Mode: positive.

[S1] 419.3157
>20%: 57.0706 [C4H9+] / 71.0862 [C5H11+] / 85.1018 [C6H13+] / 149.0235 [C8H5O3+]. 5-20%: 74.0970 / 222.1796. <5%: 55.9413 / 102.9372 / 276.8457.
Identity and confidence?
Ion C26H43O4+, likely [M+H]+ of C26H42O4; structure open. Class: Benzene and substituted derivatives. Eluted at 3.9 min.
Chance of each structure for C26H42O4 [M+H]+: Diisononyl phthalate, CC(C)CCCCCCOC(=O)c1ccccc1C(=O)OCCCCCCC(C)C 0.30; Bis(3,5,5-trimethylhexyl) phthalate, CC(CCOC(=O)c1ccccc1C(=O)OCCC(C)CC(C)(C)C)CC(C)(C)C 0.05; bis(2,4-dimethylheptyl) benzene-1,2-dicarboxylate, CCCC(C)CC(C)COC(=O)c1ccccc1C(=O)OCC(C)CC(C)CCC 0.03; none of these 0.62

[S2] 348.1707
>20%: 302.1650 [C20H20N3+ loss of CH2O2] / 348.1704 [C21H22N3O2+ (precursor)]. 5-20%: 234.1151 [C16H14N2+•] / 247.1109 [C16H13N3+•] / 259.1084 / 304.1799 / 330.1594. <5%: 69.9942 / 109.0346 / 153.8369 / 160.9136 / 226.1053 / 244.9503 / 248.1168 / 260.1182 [C17H14N3+ loss of C4H8O2] / 288.1141 [C18H14N3O+ loss of C3H8O] / 346.3099.
Annotation?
Ion C21H22N3O2+, likely [M+H]+ of C21H21N3O2; structure open. A better scan would help confirm this. Eluted at 4.0 min.

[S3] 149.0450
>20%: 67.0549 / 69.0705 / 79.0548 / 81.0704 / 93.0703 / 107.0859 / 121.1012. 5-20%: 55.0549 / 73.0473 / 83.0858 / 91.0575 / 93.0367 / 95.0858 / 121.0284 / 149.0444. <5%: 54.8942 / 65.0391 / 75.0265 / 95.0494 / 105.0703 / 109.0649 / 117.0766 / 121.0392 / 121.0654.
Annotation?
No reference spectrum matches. No confident formula. Fragments with one fitting formula: 79.0548 C6H7+. Eluted at 4.1 min.

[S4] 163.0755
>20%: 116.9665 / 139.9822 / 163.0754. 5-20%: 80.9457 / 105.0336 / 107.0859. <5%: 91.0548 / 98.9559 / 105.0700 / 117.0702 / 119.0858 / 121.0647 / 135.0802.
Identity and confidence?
Composition C10H11O2+; not identified further. Another ion of the same compound would help confirm this. Some main peaks are unassigned, so the spectrum may be mixed. Eluted at 3.8 min.

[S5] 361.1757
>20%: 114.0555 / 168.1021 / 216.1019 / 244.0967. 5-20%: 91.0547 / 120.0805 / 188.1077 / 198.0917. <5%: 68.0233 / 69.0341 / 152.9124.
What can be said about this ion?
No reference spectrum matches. Candidate ion formulas, none certain: C19H25N2O5+, score 0.89. The first would be C19H24N2O5 as [M+H]+. Under C19H25N2O5+: assigned ions: 244.0967 C14H14NO3+, 216.1019 C13H14NO2+, 198.0917 C13H12NO+, 188.1077 C12H14NO+, 168.1021 C9H14NO2+, 120.0805 C8H10N+, 114.0555 C5H8NO2+, 91.0547 C7H7+, 69.0341 C4H5O+. Eluted at 4.0 min.

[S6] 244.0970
>20%: 131.0492 [C9H7O+ loss of C5H7NO2] / 170.0964 [C12H12N+ loss of C2H2O3] / 198.0914 [C13H12NO+ loss of CH2O2] / 216.1018 [C13H14NO2+ loss of CO]. 5-20%: 68.0502 [C4H6N+ loss of C10H8O3] / 80.0500 [C5H6N+ loss of C9H8O3] / 91.0547 [C7H7+ benzyl/tropylium] / 103.0546 [C8H7+ loss of C6H7NO3] / 105.0702 [C8H9+ loss of C6H5NO3] / 107.0495 [C7H7O+ loss of C7H7NO2] / 168.0808 [C12H10N+ loss of C2H4O3] / 180.0807 [C13H10N+ loss of CH2O2 + H2O]. <5%: 120.0446 / 143.0856 / 149.0598 / 153.0699 / 188.1071.
Best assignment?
[M+H]+ of C14H13NO3, probably 2-(2-formylpyrrol-1-yl)-3-phenylpropanoic acid, O=Cc1cccn1C(Cc1ccccc1)C(=O)O. Eluted at 4.0 min.
Chance of each structure for C14H13NO3 [M+H]+: 2-(2-formylpyrrol-1-yl)-3-phenylpropanoic acid, O=Cc1cccn1C(Cc1ccccc1)C(=O)O 0.71; O=C(O)C1=CCC2C(Cc3ccccc3)C(=O)N12 0.04; none of these 0.25

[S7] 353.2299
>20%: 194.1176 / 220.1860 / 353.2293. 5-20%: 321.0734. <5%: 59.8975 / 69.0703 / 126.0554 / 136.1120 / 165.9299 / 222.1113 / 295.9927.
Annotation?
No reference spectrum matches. No confident formula. Fragments with one fitting formula: 136.1120 C9H14N+, 126.0554 C6H8NO2+, 69.0703 C5H9+. Eluted at 4.0 min.

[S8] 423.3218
>20%: 240.1953 [C14H26NO2+ loss of C10H17NO2] / 423.3212 [C24H43N2O4+ (precursor)]. 5-20%: 58.0658 [C3H8N+] / 149.0952 / 184.0966 [C9H14NO3+] / 224.1285 [C12H18NO3+ loss of C12H25NO]. <5%: 81.0707 [C6H9+] / 144.1284 / 178.1229 [C11H16NO+] / 303.3242.
Annotation?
Ion C24H43N2O4+, likely [M+H]+ of C24H42N2O4; structure open. Eluted at 4.1 min.
Chance of each structure for C24H42N2O4 [M+H]+: CC1(C)CC2(CC(C)(C)N1)OC1(CCCCCCCCCCC1)N(CC(=O)O)C2=O (in silico) 0.15; none of these 0.85

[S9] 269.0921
>20%: 223.0867 [C14H11N2O+ loss of CH2O2] / 251.0815 [C15H11N2O2+ loss of H2O] / 269.0920 [C15H13N2O3+ (precursor)]. 5-20%: 185.0710 [C11H9N2O+ loss of C4H4O2] / 222.0554 [C14H8NO2+ loss of CH5NO]. <5%: 166.0014 / 213.0664 / 223.1079.
Identity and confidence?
Tentatively 4-oxo-4-(9H-pyrido[3,4-b]indol-1-yl)butanoic acid, O=C(O)CCC(=O)c1nccc2c1[nH]c1ccccc12 (C15H12N2O3, [M+H]+). Eluted at 3.9 min.
Chance of each structure for C15H12N2O3 [M+H]+: 4-oxo-4-(9H-pyrido[3,4-b]indol-1-yl)butanoic acid, O=C(O)CCC(=O)c1nccc2c1[nH]c1ccccc12 0.54; none of these 0.46

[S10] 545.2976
>20%: 70.0657 [C4H8N+] / 72.0814 [C4H10N+] / 263.1395 [C14H19N2O3+]. 5-20%: 68.8866 / 73.9787 / 92.0266 / 224.2781 / 293.3123 / 411.8747 / 454.2871.
What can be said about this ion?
Ion C28H41N4O7+, likely [M+H]+ of C28H40N4O7; structure open. Eluted at 3.9 min.

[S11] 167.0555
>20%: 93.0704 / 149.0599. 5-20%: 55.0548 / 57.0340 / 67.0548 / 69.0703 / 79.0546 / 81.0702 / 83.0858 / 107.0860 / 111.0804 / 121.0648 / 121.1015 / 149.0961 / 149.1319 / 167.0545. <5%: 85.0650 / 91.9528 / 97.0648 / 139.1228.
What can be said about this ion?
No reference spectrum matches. No confident formula. Fragments with one fitting formula: 57.0340 C3H5O+. Eluted at 3.9 min.

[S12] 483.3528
>20%: 59.0498 [C3H7O+]. 5-20%: 57.0342 [C3H5O+] / 117.0908 [C6H13O2+] / 219.1464 / 219.1728. <5%: 93.0921.
Annotation?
[M+H]+ of C24H50O9; probably PPG (8), CC(O)COC(C)COC(C)COC(C)COC(C)COC(C)COC(C)COC(C)CO or a near isomer. Eluted at 4.0 min.
Chance of each structure for C24H50O9 [M+H]+: PPG (8), CC(O)COC(C)COC(C)COC(C)COC(C)COC(C)COC(C)COC(C)CO 0.41; CC(O)COC(C)COC(C)COC(C)COCC(C)OCC(C)OCC(C)OCC(C)O 0.06; none of these 0.53

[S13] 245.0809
>20%: 227.0703 [C14H11O3+ loss of H2O] / 245.0806 [C14H13O4+ (precursor)]. 5-20%: 70.0658 / 120.0810 / 199.0757 [C13H11O2+ loss of CH2O2] / 220.7902. <5%: 90.0551 / 98.0605 / 128.0622 / 143.0855 / 171.0806 [C12H11O+ loss of C2H2O3] / 201.0906 / 220.8164 / 227.0440 / 227.0962.
Which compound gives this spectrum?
Ion C14H13O4+, likely [M+H]+ of C14H12O4; structure open. Eluted at 4.1 min.

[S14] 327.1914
>20%: 114.0552 [C5H8NO2+] / 168.1020 [C9H14NO2+ loss of C7H13NO3] / 182.0967 [C13H12N+ loss of C3H15NO5] / 182.1177 [C10H16NO2+ loss of C6H11NO3] / 210.0914 [C14H12NO+ loss of C2H15NO4]. 5-20%: 69.0704 [C5H9+] / 116.0707 [C5H10NO2+] / 146.0963 [C10H12N+ loss of C6H15NO5] / 165.0697 [C13H9+ loss of C3H18N2O5] / 196.0969 [C10H14NO3+ loss of C6H13NO2] / 253.1332. <5%: 72.0813 / 86.0605 / 86.0968 / 115.0549 [C9H7+] / 126.0551 [C6H8NO2+] / 198.0906 / 210.1133 [C11H16NO3+ loss of C5H11NO2] / 224.2692 / 238.0860 / 240.0562 / 281.1288.
What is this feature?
Ion formula probably C16H27N2O5+. Eluted at 3.9 min.

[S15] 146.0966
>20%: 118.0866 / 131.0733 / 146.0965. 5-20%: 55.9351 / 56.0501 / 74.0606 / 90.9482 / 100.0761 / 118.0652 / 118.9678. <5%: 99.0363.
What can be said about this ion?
Composition C10H12N+; not identified further. Eluted at 3.9 min.

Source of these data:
Listed for the study as a whole: Botrytis cinerea, Bacillus subtilis
Mass spectrometer: Q Exactive HF
Method: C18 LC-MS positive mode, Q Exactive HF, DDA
Data set: Botrytis-Bacillus - Interaction
Tags: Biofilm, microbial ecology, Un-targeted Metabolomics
